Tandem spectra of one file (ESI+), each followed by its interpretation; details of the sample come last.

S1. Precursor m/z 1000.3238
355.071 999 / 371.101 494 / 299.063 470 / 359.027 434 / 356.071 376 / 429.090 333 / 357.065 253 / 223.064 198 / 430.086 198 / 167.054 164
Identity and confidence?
Likely siloxane background ion. Observed at 813 s.

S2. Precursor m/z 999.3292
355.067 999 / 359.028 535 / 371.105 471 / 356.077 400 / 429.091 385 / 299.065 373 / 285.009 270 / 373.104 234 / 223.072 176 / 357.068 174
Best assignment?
Likely siloxane background ion. A better scan would help confirm this. Observed at 818 s.

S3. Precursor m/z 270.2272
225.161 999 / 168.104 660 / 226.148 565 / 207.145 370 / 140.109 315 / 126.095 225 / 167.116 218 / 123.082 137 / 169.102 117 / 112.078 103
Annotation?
No confident formula. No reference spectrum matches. Observed at 821 s.

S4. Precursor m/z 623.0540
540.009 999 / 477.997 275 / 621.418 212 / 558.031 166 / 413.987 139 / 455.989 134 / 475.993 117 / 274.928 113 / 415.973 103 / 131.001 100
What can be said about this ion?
Candidate ion formulas, none certain: C17H25N2O19P2+, score 0.11. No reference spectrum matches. Observed at 838 s.

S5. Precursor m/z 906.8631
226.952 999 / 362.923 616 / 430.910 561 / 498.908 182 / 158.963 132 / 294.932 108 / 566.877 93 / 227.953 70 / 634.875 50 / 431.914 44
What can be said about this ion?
Reads as salt cluster ion (C15H19O26Na11K+). Observed at 853 s.

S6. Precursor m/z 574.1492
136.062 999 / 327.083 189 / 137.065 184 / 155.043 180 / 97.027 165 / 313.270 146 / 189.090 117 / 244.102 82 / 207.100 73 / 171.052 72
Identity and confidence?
Tentatively Biotinyl-5'-AMP, Nc1ncnc2c1ncn2C1OC(COP(=O)(O)OC(=O)CCCCC2SCC3NC(=O)NC32)C(O)C1O (C20H28N7O9PS, [M+H]+). Observed at 860 s.
Possible structures for C20H28N7O9PS [M+H]+ (probability): Biotinyl-5'-AMP, Nc1ncnc2c1ncn2C1OC(COP(=O)(O)OC(=O)CCCCC2SCC3NC(=O)NC32)C(O)C1O, p=0.70; none of these, p=0.30

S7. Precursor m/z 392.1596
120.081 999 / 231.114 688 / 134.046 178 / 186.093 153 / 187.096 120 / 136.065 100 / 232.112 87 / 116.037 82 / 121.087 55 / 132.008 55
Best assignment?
Candidate ion formulas, none certain: C22H22N3O4+, score 0.26. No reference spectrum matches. Observed at 886 s.

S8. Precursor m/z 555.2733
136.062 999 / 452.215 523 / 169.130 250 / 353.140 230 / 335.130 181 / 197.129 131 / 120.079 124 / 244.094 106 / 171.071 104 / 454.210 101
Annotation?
No confident formula. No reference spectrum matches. Observed at 911 s.

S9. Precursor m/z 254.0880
197.056 999 = C8H9N2O4+ (loss of CH3N3) / 179.040 205 / 133.040 122 = C7H5N2O+ (loss of C2H7N3O3) / 151.050 78 = C7H7N2O2+ (loss of C2H5N3O2) / 169.061 66 = C7H9N2O3+ (loss of C2H3N3O) / 198.061 62 / 206.931 59
Annotation?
Ion formula probably C9H12N5O4+. Observed at 916 s.

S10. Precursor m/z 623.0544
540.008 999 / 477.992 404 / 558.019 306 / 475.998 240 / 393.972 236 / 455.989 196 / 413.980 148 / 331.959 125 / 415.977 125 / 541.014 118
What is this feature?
Candidate ion formulas, none certain: C17H25N2O19P2+, score 0.08. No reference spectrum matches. Observed at 965 s.

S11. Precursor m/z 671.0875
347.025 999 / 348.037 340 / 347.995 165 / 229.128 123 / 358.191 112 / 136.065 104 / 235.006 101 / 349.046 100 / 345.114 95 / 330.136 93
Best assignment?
Ion formula probably C19H26N7O16P2+. The selected precursor is its M+1 isotope peak. Observed at 1101 s.

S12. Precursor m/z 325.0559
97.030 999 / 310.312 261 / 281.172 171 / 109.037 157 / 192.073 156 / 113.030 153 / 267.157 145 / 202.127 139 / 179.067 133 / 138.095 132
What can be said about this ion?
Ion formula probably C8H14N4O8P+. Observed at 1125 s.

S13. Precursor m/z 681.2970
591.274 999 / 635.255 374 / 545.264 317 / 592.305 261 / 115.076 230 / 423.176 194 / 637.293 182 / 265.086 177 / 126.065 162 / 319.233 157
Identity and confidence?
Neutral losses: C2H6O to 635.255. No confident formula. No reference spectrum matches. Observed at 1146 s.

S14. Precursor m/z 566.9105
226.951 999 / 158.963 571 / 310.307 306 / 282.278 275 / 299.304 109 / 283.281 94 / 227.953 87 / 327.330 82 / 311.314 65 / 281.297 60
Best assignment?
Likely inorganic or metal-containing ion. A better scan would help confirm this. Observed at 1209 s.

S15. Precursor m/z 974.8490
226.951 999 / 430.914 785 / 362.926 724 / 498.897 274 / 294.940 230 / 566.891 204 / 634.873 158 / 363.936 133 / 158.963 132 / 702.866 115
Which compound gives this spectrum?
Reads as salt cluster ion (C16H20O28Na12K+). Observed at 1218 s.

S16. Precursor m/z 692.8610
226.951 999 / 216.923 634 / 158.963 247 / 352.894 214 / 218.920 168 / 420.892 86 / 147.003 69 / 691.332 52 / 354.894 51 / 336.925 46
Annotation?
Likely inorganic or metal-containing ion. Observed at 1219 s.

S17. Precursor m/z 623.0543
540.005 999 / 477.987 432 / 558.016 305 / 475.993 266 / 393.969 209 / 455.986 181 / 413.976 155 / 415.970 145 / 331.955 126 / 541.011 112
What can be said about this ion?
Candidate ion formulas, none certain: C17H25N2O19P2+, score 0.12. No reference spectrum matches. Observed at 1238 s.

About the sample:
Study organism: Colostethus panamansis
MS platform: maXis
Extract: ethyl acetate
Medium: R2A broth
Setting: ventral skin
Data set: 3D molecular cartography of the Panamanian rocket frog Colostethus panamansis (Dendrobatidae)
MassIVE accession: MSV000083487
